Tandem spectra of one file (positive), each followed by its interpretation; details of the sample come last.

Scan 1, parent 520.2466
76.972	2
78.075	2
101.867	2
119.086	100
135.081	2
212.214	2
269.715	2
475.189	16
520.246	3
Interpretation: By mass alone: 119.086 C9H11+. Candidate ion formulas, none certain: C27H39NO7P+ (70% of fragment height). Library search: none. Energy setting: 30.

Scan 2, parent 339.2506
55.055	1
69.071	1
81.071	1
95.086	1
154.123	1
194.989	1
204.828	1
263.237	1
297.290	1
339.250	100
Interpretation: Best ion formula, uncertain: C18H36NaO4+. Energy setting: 30.

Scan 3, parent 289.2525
57.071	14	C4H9+
67.055	16	C5H7+
71.086	14	C5H11+
79.055	17	C6H7+
81.070	25	C6H9+
90.977	41
93.071	25	C7H9+
95.086	18	C7H11+
107.086	27	C8H11+
119.086	10	C9H11+
121.101	24	C9H13+
131.086	9	C10H11+
135.117	28	C10H15+
149.132	15	C11H17+
163.148	12	C12H19+
220.934	10
271.242	20
289.253	100	precursor
Interpretation: The ion is C20H33O+. Energy setting: 30.
Ranked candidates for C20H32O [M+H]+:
  Ethylestrenol, CCC1(O)CCC2C3CCC4=CCCCC4C3CCC21C: 14%
  CC12C=CC3(CCC4C(C)(CO)CCCC4(C)C3CC1)C2: 4%
  none of these: 82%

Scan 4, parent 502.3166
57.071	5	C4H9+
81.071	4	C6H9+
85.029	6	C4H5O2+
85.065	17	C5H9O+
91.055	10	C7H7+ benzyl/tropylium
109.065	4
111.081	11	C7H11O+
133.101	100	C10H13+
147.080	4
149.096	32	C10H13O+
153.091	10	C9H13O2+
171.102	15	C9H15O3+
189.112	18	C9H17O4+
205.231	4
209.201	6
337.201	6
445.895	4
485.290	12	C29H41O6+ (loss of NH3)
Interpretation: [M+NH4]+ of C29H40O6, probably CCCc1ccc(C2OC(C(O)CO)C3OC(c4ccc(CCC)cc4)OC(CCC)C3O2)cc1. Class: Benzene and substituted derivatives. Energy setting: 30.
Ranked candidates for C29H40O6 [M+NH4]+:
  CCCc1ccc(C2OC(C(O)CO)C3OC(c4ccc(CCC)cc4)OC(CCC)C3O2)cc1: 77%
  none of these: 23%

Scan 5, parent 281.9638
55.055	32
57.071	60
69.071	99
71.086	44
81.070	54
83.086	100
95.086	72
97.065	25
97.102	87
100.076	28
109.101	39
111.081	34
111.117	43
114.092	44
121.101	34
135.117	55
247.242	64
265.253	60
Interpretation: By mass alone: 81.070 C6H9+, 71.086 C5H11+, 69.071 C5H9+. Formula: undetermined. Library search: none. Energy setting: 30.

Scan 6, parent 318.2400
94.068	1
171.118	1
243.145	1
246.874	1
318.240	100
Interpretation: The ion is C18H33NNaO2+. This ion alone may not settle the call. Energy setting: 30.

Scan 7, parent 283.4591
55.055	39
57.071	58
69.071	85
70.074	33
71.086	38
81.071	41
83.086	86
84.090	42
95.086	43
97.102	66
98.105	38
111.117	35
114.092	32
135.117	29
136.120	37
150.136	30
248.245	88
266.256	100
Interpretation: By mass alone: 83.086 C6H11+, 81.071 C6H9+, 71.086 C5H11+. Formula: undetermined. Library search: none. Energy setting: 30.

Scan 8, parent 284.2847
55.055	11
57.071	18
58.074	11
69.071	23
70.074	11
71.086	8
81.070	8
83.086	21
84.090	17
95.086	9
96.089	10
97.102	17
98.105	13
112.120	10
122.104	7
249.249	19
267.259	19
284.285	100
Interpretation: Losses from the precursor: NH3 to 267.259, H2O + NH3 to 249.249. By mass alone: 83.086 C6H11+, 81.070 C6H9+, 71.086 C5H11+, 69.071 C5H9+, 57.071 C4H9+, 55.055 C4H7+. Formula: undetermined. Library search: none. Energy setting: 30.

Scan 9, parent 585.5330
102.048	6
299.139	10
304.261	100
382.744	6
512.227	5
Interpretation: The ion is C36H70N2NaO2+. This ion alone may not settle the call. Energy setting: 30.

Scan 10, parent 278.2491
67.055	57	C5H7+
69.071	14	C5H9+
79.055	16	C6H7+
81.071	100	C6H9+
93.070	26	C7H9+
95.086	92	C7H11+
107.086	26	C8H11+
109.102	47	C8H13+
121.101	35	C9H13+
123.117	28	C9H15+
133.101	14	C10H13+
135.117	27	C10H15+
163.148	23	C12H19+
173.133	17
177.164	19	C13H21+
243.210	47
261.222	62	C18H29O+ (loss of NH3)
278.248	61	precursor
Interpretation: Likely the lipid FA 18:3 amide (C18H31NO, [M+H]+). Energy setting: 30.

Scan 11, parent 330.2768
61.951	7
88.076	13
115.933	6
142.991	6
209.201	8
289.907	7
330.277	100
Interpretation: The ion is C20H37NNaO+. This ion alone may not settle the call. Energy setting: 30.

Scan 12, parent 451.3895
55.055	3
69.071	2
79.055	3
83.086	6	C6H11+
97.102	11	C7H13+
107.086	9	C8H11+
109.102	2
124.112	6	C8H14N+
125.096	12	C8H13O+
135.081	9	C9H11O+
142.123	7	C8H16NO+
152.107	3
153.091	7	C9H13O2+
170.118	100	C9H16NO2+
187.144	31	C9H19N2O2+
451.393	3	precursor
Interpretation: Best ion formula, uncertain: C27H51N2O3+. Energy setting: 30.

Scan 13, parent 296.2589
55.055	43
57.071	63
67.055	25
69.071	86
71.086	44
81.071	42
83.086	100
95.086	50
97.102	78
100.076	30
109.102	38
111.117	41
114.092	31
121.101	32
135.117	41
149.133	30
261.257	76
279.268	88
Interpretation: By mass alone: 135.117 C10H15+, 121.101 C9H13+, 114.092 C6H12NO+, 111.117 C8H15+, 109.102 C8H13+, 100.076 C5H10NO+, 97.102 C7H13+, 95.086 C7H11+, 83.086 C6H11+, 81.071 C6H9+, 71.086 C5H11+, 69.071 C5H9+, 67.055 C5H7+. Formula: undetermined. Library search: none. Energy setting: 30.

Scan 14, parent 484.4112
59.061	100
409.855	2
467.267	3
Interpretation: By mass alone: 59.061 C2H7N2+. Candidate ion formulas, none certain: C27H54N3O4+ (48% of fragment height). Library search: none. Energy setting: 30.

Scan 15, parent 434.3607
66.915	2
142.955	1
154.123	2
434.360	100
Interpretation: The ion is C25H49NNaO3+. This ion alone may not settle the call. Energy setting: 30.

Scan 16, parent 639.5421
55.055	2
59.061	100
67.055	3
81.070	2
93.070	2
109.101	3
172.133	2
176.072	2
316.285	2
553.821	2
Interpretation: By mass alone: 59.061 C2H7N2+. Candidate ion formulas, none certain: C36H71N4O5+ (66% of fragment height). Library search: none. Energy setting: 30.

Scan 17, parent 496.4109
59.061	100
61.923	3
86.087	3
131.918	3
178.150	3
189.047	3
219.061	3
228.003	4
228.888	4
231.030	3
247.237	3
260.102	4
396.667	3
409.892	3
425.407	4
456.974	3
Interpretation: By mass alone: 59.061 C2H7N2+. Candidate ion formulas, none certain: C28H54N3O4+ (27% of fragment height). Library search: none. Energy setting: 30.

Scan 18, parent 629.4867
81.019	18	CH5O4+
94.027	11	C3H5NNaO+
150.089	7	C7H13NNaO+
192.099	7	C9H15NNaO2+
206.115	24	C10H17NNaO2+
220.131	100
234.109	9
234.145	6
248.126	23	C12H19NNaO3+
262.141	27
276.157	6	C14H23NNaO3+
318.240	30
332.219	28
333.226	12
334.235	15
461.335	7	C25H46N2NaO4+
475.350	10
629.489	37	precursor
Interpretation: Likely formula C36H66N2O5 ([M+Na]+, ion C36H66N2NaO5+). Energy setting: 30.

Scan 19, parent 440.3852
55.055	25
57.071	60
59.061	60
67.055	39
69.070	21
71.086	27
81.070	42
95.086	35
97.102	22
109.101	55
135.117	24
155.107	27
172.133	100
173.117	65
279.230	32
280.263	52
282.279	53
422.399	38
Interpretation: By mass alone: 109.101 C8H13+, 97.102 C7H13+, 95.086 C7H11+, 81.070 C6H9+, 71.086 C5H11+, 69.070 C5H9+, 67.055 C5H7+, 59.061 C2H7N2+, 57.071 C4H9+, 55.055 C4H7+. Formula: undetermined. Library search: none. Energy setting: 30.

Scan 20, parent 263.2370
67.055	31	C5H7+
79.055	11	C6H7+
81.070	48	C6H9+
83.086	10	C6H11+
93.070	14	C7H9+
95.086	48	C7H11+
107.086	9	C8H11+
109.101	34	C8H13+
119.085	11	C9H11+
121.101	8	C9H13+
123.117	13	C9H15+
133.101	12	C10H13+
135.117	11	C10H15+
137.132	8	C10H17+
147.117	9	C11H15+
165.163	7	C12H21+ (loss of C6H10O)
245.226	29
263.237	100	precursor
Interpretation: The ion is C18H31O+. Class: Fatty Acyls. Energy setting: 30.

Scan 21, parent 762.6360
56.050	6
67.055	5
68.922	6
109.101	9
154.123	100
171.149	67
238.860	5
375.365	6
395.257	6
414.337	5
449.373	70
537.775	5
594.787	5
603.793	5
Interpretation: By mass alone: 109.101 C8H13+, 67.055 C5H7+, 56.050 C3H6N+. Formula: undetermined. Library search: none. Energy setting: 30.

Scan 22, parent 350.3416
55.055	6	C4H7+
59.969	4
69.070	15	C5H9+
71.086	22	C5H11+
81.070	9	C6H9+
88.113	49	C5H14N+
95.086	10	C7H11+
97.101	5	C7H13+
97.955	5
148.941	5
156.138	6	C9H18NO+
274.821	5
350.341	100	precursor
Interpretation: [M+H]+ of C23H43NO; probably amylamine-C18:2, CCCCCC=CCC=CCCCCCCCC(=O)NCCCCC or a near isomer. Class: Fatty Acyls. Energy setting: 30.
Ranked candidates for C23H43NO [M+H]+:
  amylamine-C18:2, CCCCCC=CCC=CCCCCCCCC(=O)NCCCCC: 35%
  none of these: 65%

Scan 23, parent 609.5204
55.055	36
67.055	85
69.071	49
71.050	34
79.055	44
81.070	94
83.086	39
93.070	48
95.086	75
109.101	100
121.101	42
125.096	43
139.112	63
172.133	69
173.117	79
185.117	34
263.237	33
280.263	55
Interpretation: Candidate ion formulas, none certain: C36H69N2O5+ (61% of fragment height). If C36H69N2O5+: fragment formulas: 185.117 C10H17O3+, 173.117 C9H17O3+, 172.133 C9H18NO2+, 139.112 C9H15O+, 125.096 C8H13O+, 121.101 C9H13+, 109.101 C8H13+, 95.086 C7H11+, 93.070 C7H9+, 83.086 C6H11+, 81.070 C6H9+, 79.055 C6H7+, 71.050 C4H7O+, 69.071 C5H9+, 67.055 C5H7+, 55.055 C4H7+. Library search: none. Energy setting: 30.

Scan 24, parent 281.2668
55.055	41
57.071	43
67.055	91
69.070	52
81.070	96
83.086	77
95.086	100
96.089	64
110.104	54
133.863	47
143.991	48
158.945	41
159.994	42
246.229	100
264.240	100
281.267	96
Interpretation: The ion is C18H34NO+. Class: Fatty Acyls. The selected precursor is its M+1 isotope peak. Energy setting: 30.

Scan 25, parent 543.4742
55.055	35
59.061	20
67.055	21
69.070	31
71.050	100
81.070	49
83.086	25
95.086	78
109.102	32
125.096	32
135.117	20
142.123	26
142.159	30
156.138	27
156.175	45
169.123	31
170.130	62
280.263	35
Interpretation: By mass alone: 169.123 C10H17O2+, 156.175 C10H22N+, 142.123 C8H16NO+, 125.096 C8H13O+, 109.102 C8H13+, 95.086 C7H11+, 83.086 C6H11+, 81.070 C6H9+, 71.050 C4H7O+, 69.070 C5H9+, 67.055 C5H7+. Candidate ion formulas, none certain: C31H63N2O5+ (70% of fragment height). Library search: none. Energy setting: 30.
